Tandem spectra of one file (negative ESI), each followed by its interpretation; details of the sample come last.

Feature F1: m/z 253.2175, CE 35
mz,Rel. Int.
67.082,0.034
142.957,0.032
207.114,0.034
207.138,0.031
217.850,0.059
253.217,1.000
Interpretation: Ion formula probably C16H29O2-. Retention time: 5.2 min.

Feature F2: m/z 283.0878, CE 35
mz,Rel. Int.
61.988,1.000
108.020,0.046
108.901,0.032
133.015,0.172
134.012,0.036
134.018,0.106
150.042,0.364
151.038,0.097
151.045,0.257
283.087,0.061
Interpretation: Composition C10H12N5O5-; not identified further. The selected precursor is its M+1 isotope peak. Confidence 0.97. The spectrum may be mixed. Retention time: 5.1 min.

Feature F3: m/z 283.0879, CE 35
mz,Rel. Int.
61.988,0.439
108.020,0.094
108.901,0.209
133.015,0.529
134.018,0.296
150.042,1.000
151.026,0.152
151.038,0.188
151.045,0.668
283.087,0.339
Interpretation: Composition C10H12N5O5-; not identified further. The selected precursor is its M+1 isotope peak. Confidence 0.97. The spectrum may be mixed. Retention time: 5.2 min.

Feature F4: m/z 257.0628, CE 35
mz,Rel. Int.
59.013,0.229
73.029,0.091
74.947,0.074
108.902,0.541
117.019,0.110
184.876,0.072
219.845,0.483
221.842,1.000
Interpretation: Composition C8H15ClNO6-; not identified further. The selected precursor is its M+1 isotope peak. Retention time: 5.1 min.

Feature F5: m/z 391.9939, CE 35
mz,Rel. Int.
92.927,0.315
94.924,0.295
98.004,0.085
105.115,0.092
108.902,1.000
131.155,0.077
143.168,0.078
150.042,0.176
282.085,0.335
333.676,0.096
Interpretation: Likely inorganic or metal-containing ion. Confidence 0.80. Retention time: 5.1 min.

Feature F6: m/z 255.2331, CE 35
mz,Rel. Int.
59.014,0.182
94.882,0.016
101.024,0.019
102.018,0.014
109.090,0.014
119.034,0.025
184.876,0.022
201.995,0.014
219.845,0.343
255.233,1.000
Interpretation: Ion C16H31O2-, likely [M-H]- of C16H32O2; structure open. Retention time: 5.1 min.

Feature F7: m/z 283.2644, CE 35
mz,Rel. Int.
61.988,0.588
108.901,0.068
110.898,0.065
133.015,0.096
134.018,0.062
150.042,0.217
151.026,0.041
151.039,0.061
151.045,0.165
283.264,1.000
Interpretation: Ion formula probably C18H35O2-. Retention time: 5.2 min.

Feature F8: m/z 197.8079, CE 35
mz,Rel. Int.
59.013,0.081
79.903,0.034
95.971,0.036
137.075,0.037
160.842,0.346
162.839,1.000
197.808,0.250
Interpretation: Likely inorganic or metal-containing ion. Confidence 0.80. Retention time: 5.2 min.

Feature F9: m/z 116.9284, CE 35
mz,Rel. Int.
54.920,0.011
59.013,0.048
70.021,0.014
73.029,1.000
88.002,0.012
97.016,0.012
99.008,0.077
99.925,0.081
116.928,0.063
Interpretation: Formula: undetermined. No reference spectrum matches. The spectrum may be mixed. Retention time: 5.2 min.

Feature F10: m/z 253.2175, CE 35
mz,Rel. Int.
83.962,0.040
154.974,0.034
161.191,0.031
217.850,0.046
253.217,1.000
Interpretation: Ion formula probably C16H29O2-. Retention time: 5.1 min.

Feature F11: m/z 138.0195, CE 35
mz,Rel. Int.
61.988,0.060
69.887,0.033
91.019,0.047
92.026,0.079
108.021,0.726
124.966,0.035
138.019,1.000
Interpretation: Ion C6H4NO3-, likely [M-H]- of C6H5NO3; structure open. Retention time: 5.2 min.

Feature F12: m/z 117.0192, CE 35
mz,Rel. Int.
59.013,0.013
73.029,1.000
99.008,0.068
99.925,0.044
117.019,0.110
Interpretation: [M-H]- of C4H6O4, probably Succinic acid, O=C(O)CCC(=O)O. Confidence 0.72. Retention time: 5.1 min.
Peak assignments: 73.029 C3H5O2- (loss of CO2); 99.008 C4H3O3- (loss of H2O); 117.019 C4H5O4- precursor
Candidates for C4H6O4 [M-H]-, with the chance of each: Succinic acid, O=C(O)CCC(=O)O: 0.72; other: 0.28

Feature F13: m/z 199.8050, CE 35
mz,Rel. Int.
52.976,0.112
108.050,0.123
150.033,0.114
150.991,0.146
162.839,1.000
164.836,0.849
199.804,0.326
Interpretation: Likely inorganic or metal-containing ion. Confidence 0.65. Retention time: 5.1 min.

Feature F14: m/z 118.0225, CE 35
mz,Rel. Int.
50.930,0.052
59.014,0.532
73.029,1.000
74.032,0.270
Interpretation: [M-H]- of C4H6O4, probably Succinic acid, O=C(O)CCC(=O)O. The selected precursor is its M+1 isotope peak. Confidence 0.81. Retention time: 5.1 min.

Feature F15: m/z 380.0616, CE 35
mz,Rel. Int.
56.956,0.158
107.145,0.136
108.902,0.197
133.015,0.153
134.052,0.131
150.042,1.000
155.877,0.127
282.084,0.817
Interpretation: Mass differences fit H3PO4 to 282.084. Formula: undetermined. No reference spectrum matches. Retention time: 5.1 min.

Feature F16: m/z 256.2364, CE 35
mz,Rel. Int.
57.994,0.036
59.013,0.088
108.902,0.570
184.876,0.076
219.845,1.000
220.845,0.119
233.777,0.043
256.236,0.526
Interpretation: Composition C16H31O2-; not identified further. The selected precursor is its M+1 isotope peak. The spectrum may be mixed. Retention time: 5.2 min.

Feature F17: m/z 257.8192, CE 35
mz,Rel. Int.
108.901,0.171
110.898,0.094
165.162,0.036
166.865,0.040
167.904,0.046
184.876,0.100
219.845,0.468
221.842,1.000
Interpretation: Likely inorganic or metal-containing ion. Confidence 0.80. The spectrum may be mixed. Retention time: 5.2 min.

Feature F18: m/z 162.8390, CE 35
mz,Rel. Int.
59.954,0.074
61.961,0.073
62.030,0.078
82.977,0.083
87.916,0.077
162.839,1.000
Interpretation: Likely inorganic or metal-containing ion. Confidence 0.65. Retention time: 5.2 min.

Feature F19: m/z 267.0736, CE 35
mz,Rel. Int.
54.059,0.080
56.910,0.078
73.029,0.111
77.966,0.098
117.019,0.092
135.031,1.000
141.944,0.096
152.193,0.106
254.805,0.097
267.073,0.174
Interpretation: Ion C10H11N4O5-, likely [M-H]- of C10H12N4O5; structure open. Confidence 0.86. Retention time: 5.2 min.
Peak assignments: 73.029 C3H5O2- (loss of C7H6N4O3); 117.019 C4H5O4- (loss of C6H6N4O); 135.031 C5H3N4O- (loss of C5H8O4); 267.073 C10H11N4O5- precursor
Candidates for C10H12N4O5 [M-H]-, with the chance of each: Inosine, O=c1nc[nH]c2c1ncn2C1OC(CO)C(O)C1O: 0.45; Allopurinol riboside, OCC1OC(n2ncc3c(O)ncnc32)C(O)C1O: 0.14; other: 0.41

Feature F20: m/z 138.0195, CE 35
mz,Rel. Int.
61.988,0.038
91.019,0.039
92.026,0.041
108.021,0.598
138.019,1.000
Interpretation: Ion C6H4NO3-, likely [M-H]- of C6H5NO3; structure open. Retention time: 5.1 min.

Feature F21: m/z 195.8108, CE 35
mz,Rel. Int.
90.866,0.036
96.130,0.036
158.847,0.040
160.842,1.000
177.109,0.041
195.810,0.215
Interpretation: Likely inorganic or metal-containing ion. Confidence 0.65. Retention time: 5.2 min.

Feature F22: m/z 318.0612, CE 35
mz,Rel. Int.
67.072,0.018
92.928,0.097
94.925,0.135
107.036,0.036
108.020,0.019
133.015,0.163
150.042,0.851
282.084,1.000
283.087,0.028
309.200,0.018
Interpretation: [M+Cl]- of C10H13N5O5, probably Guanosine, Nc1nc2c(ncn2C2OC(CO)C(O)C2O)c(=O)[nH]1. Confidence 0.86. Retention time: 5.2 min.
Peak assignments: 150.042 C5H4N5O- (loss of C5H9ClO4); 282.084 C10H12N5O5- (loss of HCl)
Candidates for C10H13N5O5 [M+Cl]-, with the chance of each: Guanosine, Nc1nc2c(ncn2C2OC(CO)C(O)C2O)c(=O)[nH]1: 0.86; other: 0.14

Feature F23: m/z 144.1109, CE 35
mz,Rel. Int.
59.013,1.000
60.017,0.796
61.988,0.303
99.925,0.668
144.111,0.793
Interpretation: Composition C8H15O2-; not identified further. The selected precursor is its M+1 isotope peak. Retention time: 5.2 min.

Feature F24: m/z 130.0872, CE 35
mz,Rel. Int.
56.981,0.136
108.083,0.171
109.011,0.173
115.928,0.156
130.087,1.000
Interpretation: Ion formula probably C6H12NO2-. This scan alone may not settle the call. Retention time: 5.2 min.

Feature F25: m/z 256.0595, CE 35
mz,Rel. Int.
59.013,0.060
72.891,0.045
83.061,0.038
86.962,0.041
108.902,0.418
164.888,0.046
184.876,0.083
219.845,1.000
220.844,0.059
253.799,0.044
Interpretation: Likely inorganic or metal-containing ion. Confidence 0.80. The spectrum may be mixed. Retention time: 5.2 min.

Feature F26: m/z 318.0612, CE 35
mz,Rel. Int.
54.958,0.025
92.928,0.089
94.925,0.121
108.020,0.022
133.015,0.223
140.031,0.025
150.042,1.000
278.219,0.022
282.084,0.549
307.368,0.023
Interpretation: [M+Cl]- of C10H13N5O5, probably Guanosine, Nc1nc2c(ncn2C2OC(CO)C(O)C2O)c(=O)[nH]1. Confidence 0.86. Retention time: 5.1 min.
Peak assignments: 150.042 C5H4N5O- (loss of C5H9ClO4); 282.084 C10H12N5O5- (loss of HCl)
Candidates for C10H13N5O5 [M+Cl]-, with the chance of each: Guanosine, Nc1nc2c(ncn2C2OC(CO)C(O)C2O)c(=O)[nH]1: 0.86; other: 0.14

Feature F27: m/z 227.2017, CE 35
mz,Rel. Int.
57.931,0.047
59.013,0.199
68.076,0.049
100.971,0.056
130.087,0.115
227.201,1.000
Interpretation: Ion C14H27O2-, likely [M-H]- of C14H28O2; structure open. Retention time: 5.2 min.

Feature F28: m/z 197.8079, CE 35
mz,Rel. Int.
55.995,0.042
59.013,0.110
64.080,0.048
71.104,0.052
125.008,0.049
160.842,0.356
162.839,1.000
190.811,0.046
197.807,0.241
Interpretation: Likely inorganic or metal-containing ion. Confidence 0.80. Retention time: 5.1 min.

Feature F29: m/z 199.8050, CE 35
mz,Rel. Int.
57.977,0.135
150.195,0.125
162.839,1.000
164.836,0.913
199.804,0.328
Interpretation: Likely inorganic or metal-containing ion. This scan alone may not settle the call. Confidence 0.78. Retention time: 5.2 min.

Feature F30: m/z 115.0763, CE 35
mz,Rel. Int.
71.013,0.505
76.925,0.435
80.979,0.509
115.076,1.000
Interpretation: Composition C6H11O2-; not identified further. This scan alone may not settle the call. Retention time: 5.1 min.

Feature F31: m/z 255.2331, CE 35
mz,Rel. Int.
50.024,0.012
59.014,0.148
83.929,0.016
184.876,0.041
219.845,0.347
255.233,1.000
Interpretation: Ion C16H31O2-, likely [M-H]- of C16H32O2; structure open. Retention time: 5.2 min.

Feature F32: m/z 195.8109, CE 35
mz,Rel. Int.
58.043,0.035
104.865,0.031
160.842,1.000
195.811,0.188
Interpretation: Likely inorganic or metal-containing ion. This scan alone may not settle the call. Confidence 0.78. Retention time: 5.1 min.

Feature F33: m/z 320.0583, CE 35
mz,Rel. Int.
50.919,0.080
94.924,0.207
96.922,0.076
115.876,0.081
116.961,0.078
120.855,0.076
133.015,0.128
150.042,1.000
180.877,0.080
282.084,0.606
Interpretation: [M+Cl]- of C10H13N5O5; a weak lead is Guanosine, Nc1nc2c(ncn2C2OC(CO)C(O)C2O)c(=O)[nH]1 or something close to it. The selected precursor is its M+2 isotope peak. Confidence 0.56. Retention time: 5.1 min.

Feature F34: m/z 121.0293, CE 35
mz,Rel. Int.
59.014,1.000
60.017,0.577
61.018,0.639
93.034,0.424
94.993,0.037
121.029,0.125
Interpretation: Ion C7H5O2-, likely [M-H]- of C7H6O2; structure open. Retention time: 5.1 min.

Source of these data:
Organism: Vibrio cholerae
MS platform: Thermo Fusion Orbitrap
Method: hilic neg
Material: bacterial cells
Strain: N16961 background
Run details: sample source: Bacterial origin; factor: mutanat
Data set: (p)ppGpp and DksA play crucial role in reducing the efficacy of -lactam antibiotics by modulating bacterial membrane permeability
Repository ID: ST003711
